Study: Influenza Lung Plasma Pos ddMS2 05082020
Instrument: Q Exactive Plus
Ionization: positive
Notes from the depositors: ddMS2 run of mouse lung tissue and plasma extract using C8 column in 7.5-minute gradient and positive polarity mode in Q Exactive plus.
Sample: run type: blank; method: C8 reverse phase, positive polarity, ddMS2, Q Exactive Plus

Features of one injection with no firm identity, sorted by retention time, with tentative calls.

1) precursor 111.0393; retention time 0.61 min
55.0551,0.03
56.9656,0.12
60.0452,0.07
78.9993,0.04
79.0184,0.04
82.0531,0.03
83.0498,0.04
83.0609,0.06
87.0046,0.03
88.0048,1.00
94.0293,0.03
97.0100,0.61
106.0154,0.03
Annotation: Fragments with one fitting formula: 60.0452 C2H6NO+.

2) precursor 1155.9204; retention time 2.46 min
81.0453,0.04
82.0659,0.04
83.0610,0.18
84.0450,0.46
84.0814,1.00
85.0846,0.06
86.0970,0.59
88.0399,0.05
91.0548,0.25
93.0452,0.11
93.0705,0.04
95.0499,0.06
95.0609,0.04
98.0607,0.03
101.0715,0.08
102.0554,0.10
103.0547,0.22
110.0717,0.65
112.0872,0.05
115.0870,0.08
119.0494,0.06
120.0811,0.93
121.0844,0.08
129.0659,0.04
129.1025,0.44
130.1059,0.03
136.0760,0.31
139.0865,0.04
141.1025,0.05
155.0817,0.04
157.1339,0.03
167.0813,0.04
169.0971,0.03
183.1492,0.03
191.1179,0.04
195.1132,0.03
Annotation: Fragments with one fitting formula: 136.0760 C8H10NO+, 120.0811 C8H10N+, 115.0870 C5H11N2O+, 112.0872 C5H10N3+, 110.0717 C5H8N3+, 103.0547 C8H7+, 102.0554 C4H8NO2+, 101.0715 C4H9N2O+, 95.0499 C6H7O+, 93.0452 C5H5N2+, 91.0548 C7H7+, 88.0399 C3H6NO2+, 86.0970 C5H12N+, 84.0814 C5H10N+, 84.0450 C4H6NO+, 83.0610 C4H7N2+. Possible markers: 136.0760 (tyrosine immonium), 120.0811 (phenylalanine immonium), 110.0717 (histidine immonium).

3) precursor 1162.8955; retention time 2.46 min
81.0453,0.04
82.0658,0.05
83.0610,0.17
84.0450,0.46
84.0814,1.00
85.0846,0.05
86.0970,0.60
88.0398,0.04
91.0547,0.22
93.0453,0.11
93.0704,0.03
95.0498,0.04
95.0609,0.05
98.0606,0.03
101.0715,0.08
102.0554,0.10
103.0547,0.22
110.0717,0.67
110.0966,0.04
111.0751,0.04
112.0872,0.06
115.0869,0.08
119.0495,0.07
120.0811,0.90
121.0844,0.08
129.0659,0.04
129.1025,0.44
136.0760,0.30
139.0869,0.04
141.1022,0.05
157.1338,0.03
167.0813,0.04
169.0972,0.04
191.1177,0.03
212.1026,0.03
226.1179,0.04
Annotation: Fragments with one fitting formula: 120.0811 C8H10N+, 115.0869 C5H11N2O+, 112.0872 C5H10N3+, 110.0717 C5H8N3+, 103.0547 C8H7+, 102.0554 C4H8NO2+, 101.0715 C4H9N2O+, 93.0453 C5H5N2+, 91.0547 C7H7+, 86.0970 C5H12N+, 84.0814 C5H10N+, 84.0450 C4H6NO+, 83.0610 C4H7N2+. Possible markers: 120.0811 (phenylalanine immonium), 110.0717 (histidine immonium), 91.0547 (benzyl or tropylium).

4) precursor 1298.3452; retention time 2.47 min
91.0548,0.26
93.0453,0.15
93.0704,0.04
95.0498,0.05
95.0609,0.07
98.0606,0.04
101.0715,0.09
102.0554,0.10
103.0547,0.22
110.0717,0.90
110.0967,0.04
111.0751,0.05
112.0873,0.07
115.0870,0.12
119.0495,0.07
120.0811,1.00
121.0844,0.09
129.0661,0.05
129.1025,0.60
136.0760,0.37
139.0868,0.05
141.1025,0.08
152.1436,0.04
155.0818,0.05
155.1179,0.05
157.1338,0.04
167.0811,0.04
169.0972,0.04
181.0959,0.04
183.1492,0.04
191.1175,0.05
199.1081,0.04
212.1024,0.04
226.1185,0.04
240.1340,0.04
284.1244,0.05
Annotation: Fragments with one fitting formula: 136.0760 C8H10NO+, 129.0661 C5H9N2O2+, 120.0811 C8H10N+, 115.0870 C5H11N2O+, 112.0873 C5H10N3+, 110.0717 C5H8N3+, 103.0547 C8H7+, 102.0554 C4H8NO2+, 101.0715 C4H9N2O+, 95.0609 C5H7N2+, 93.0453 C5H5N2+, 91.0548 C7H7+. Possible markers: 136.0760 (tyrosine immonium), 120.0811 (phenylalanine immonium), 110.0717 (histidine immonium).

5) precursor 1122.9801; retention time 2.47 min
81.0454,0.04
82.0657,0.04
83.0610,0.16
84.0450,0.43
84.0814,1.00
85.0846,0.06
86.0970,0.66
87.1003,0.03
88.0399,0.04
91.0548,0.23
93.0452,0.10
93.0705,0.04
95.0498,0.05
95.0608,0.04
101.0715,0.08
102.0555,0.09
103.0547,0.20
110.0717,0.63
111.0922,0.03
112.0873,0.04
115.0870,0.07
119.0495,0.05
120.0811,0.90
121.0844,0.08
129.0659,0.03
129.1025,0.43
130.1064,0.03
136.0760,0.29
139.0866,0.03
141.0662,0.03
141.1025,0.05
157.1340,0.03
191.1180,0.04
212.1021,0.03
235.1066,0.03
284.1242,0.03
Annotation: Fragments with one fitting formula: 120.0811 C8H10N+, 115.0870 C5H11N2O+, 110.0717 C5H8N3+, 103.0547 C8H7+, 102.0555 C4H8NO2+, 101.0715 C4H9N2O+, 95.0498 C6H7O+, 93.0452 C5H5N2+, 91.0548 C7H7+, 86.0970 C5H12N+, 84.0814 C5H10N+, 84.0450 C4H6NO+, 83.0610 C4H7N2+. Possible markers: 120.0811 (phenylalanine immonium), 110.0717 (histidine immonium), 91.0548 (benzyl or tropylium).

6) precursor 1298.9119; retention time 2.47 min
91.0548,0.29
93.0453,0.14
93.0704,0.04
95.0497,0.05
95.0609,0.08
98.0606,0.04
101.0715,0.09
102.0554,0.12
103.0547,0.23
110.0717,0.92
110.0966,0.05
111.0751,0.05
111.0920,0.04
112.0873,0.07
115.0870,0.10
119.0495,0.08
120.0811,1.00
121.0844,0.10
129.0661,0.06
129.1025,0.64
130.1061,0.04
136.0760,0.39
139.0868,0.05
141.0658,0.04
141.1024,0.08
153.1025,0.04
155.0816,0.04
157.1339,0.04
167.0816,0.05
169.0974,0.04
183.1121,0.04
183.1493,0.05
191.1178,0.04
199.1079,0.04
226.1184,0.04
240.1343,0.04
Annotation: Fragments with one fitting formula: 136.0760 C8H10NO+, 129.0661 C5H9N2O2+, 120.0811 C8H10N+, 115.0870 C5H11N2O+, 112.0873 C5H10N3+, 110.0966 C7H12N+, 110.0717 C5H8N3+, 103.0547 C8H7+, 102.0554 C4H8NO2+, 101.0715 C4H9N2O+, 95.0609 C5H7N2+, 95.0497 C6H7O+, 93.0453 C5H5N2+, 91.0548 C7H7+. Possible markers: 136.0760 (tyrosine immonium), 120.0811 (phenylalanine immonium), 110.0717 (histidine immonium).

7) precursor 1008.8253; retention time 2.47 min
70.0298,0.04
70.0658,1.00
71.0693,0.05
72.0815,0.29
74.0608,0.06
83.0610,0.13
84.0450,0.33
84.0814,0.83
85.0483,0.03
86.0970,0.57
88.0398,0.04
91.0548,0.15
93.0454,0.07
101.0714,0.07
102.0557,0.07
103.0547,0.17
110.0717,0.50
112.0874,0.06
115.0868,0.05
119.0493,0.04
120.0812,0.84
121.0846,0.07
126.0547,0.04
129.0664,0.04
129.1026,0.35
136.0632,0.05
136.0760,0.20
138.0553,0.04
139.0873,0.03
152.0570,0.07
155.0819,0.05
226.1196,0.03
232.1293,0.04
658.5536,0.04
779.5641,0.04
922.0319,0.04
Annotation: Fragments with one fitting formula: 136.0760 C8H10NO+, 129.1026 C6H13N2O+, 120.0812 C8H10N+, 115.0868 C5H11N2O+, 112.0874 C5H10N3+, 110.0717 C5H8N3+, 103.0547 C8H7+, 102.0557 C4H8NO2+, 101.0714 C4H9N2O+, 93.0454 C5H5N2+, 91.0548 C7H7+, 86.0970 C5H12N+, 84.0814 C5H10N+, 84.0450 C4H6NO+, 83.0610 C4H7N2+, 74.0608 C3H8NO+, 72.0815 C4H10N+, 70.0658 C4H8N+. Possible markers: 136.0760 (tyrosine immonium), 120.0812 (phenylalanine immonium), 110.0717 (histidine immonium).

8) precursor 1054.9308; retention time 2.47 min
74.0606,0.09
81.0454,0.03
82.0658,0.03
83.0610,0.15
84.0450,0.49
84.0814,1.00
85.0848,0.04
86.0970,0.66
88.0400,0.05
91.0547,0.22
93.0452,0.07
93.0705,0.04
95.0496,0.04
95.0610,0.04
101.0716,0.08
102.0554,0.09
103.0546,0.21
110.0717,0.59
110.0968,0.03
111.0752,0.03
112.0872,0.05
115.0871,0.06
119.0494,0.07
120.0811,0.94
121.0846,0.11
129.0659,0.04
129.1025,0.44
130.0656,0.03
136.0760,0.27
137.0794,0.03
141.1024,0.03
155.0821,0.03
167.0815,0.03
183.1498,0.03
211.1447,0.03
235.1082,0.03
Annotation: Fragments with one fitting formula: 120.0811 C8H10N+, 115.0871 C5H11N2O+, 110.0717 C5H8N3+, 103.0546 C8H7+, 102.0554 C4H8NO2+, 101.0716 C4H9N2O+, 93.0452 C5H5N2+, 91.0547 C7H7+, 86.0970 C5H12N+, 84.0814 C5H10N+, 84.0450 C4H6NO+, 83.0610 C4H7N2+, 74.0606 C3H8NO+. Possible markers: 120.0811 (phenylalanine immonium), 110.0717 (histidine immonium), 91.0547 (benzyl or tropylium).
